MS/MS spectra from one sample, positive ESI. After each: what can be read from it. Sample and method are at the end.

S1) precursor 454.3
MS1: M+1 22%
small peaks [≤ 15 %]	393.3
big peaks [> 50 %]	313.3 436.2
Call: Ion formula probably C21H45NO7P+. This scan alone may not settle the call. It comes off at 40.0 min. Energy setting: 35.

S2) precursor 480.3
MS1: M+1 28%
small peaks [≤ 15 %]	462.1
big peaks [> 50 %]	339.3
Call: Ion formula probably C23H47NO7P+. This scan alone may not settle the call. It comes off at 40.4 min. Energy setting: 35.

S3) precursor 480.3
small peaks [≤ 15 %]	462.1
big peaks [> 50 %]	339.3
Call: Ion formula probably C23H47NO7P+. It comes off at 40.4 min. Energy setting: 35.

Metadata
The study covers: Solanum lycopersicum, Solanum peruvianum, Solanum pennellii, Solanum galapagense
Acquired on: LTQ-FT (Thermo Fisher Scientific)
Sample: organism: Solanum galapagense; tissue: fruit; cultivar: LA1408
Project: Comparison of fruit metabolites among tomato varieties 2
